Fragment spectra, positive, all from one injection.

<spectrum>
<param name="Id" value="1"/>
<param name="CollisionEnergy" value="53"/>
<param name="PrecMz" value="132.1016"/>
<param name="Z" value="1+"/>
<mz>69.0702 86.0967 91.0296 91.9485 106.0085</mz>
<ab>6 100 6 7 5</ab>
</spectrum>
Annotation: Losses from the precursor: CH2O2 to 86.0967. Ion C6H14NO2+, likely [M+H]+ of C6H13NO2; structure open. Likely class: Carboxylic acids and derivatives. RT 6.4 min.
Chance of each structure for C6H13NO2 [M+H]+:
Leucine, CC(C)CC(N)C(=O)O (0.34)
Norleucine, CCCCC(N)C(=O)O (0.15)
Isoleucine, CCC(C)C(N)C(=O)O (0.04)
none of these (0.47)

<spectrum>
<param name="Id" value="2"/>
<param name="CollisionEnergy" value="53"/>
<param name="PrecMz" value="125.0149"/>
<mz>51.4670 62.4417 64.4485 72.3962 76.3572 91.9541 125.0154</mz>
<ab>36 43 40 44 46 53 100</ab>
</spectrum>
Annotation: The ion is C7H6Cl+. This scan alone may not settle the call. Much of the strong signal is not assigned to this ion. RT 6.3 min.

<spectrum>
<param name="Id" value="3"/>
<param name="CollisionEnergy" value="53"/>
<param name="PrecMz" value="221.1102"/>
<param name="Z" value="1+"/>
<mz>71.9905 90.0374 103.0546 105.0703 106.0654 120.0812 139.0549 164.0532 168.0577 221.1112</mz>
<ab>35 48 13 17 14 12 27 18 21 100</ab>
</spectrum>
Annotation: Likely Xylazine, Cc1cccc(C)c1NC1=NCCCS1 (C12H16N2S, [M+H]+). Likely class: Benzene and substituted derivatives. RT 6.3 min.
Chance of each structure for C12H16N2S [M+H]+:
Xylazine, Cc1cccc(C)c1NC1=NCCCS1 (0.76)
none of these (0.24)

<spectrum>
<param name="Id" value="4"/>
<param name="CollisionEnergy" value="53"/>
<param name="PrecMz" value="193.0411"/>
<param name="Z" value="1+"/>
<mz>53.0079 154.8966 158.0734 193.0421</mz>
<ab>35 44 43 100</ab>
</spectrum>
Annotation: The ion is C11H10ClO+. This scan alone may not settle the call. RT 6.3 min.

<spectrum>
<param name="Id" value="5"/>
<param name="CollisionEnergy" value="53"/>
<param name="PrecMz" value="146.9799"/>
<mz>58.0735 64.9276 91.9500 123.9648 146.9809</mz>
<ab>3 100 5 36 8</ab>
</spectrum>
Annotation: Reads as inorganic or metal-containing ion. RT 6.4 min.

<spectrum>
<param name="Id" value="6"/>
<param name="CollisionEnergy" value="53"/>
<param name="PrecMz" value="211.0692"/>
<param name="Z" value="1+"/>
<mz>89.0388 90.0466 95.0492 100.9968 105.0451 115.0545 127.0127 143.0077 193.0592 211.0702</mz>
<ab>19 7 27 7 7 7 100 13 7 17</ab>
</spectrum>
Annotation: Losses from the precursor: C5H8 to 143.0077. The ion is C12H14ClO+. What was isolated is the M+2 isotope of that ion. RT 6.4 min.

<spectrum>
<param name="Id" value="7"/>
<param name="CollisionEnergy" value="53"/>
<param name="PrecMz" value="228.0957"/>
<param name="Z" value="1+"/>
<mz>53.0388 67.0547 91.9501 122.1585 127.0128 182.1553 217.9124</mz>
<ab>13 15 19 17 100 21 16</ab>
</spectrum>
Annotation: The ion is C12H17ClNO+. What was isolated is the M+2 isotope of that ion. RT 6.4 min.

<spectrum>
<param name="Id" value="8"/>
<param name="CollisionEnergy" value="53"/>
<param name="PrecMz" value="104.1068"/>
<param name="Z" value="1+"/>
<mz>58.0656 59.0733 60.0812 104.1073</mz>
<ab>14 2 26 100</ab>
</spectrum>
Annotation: Losses from the precursor: C2H6O to 58.0656. Tentatively Choline, C[N+](C)(C)CCO or a related isomer (C5H14NO, [M]+). Likely class: Organonitrogen compounds. RT 6.3 min.
Chance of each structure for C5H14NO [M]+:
Choline, C[N+](C)(C)CCO (0.47)
none of these (0.53)

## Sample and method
Organism or sample type: Rattus norvegicus
Acquired on: Thermo Q Exactive Orbitrap
Sample: material: serum; dose: 15 mg/kg/day; health: control (group housed); time: 3 weeks treatment; treatment: fluoxetine; chromatography: HILIC; SeQuant ZIC-HILIC (150 x 2.1mm,5um)
Dataset: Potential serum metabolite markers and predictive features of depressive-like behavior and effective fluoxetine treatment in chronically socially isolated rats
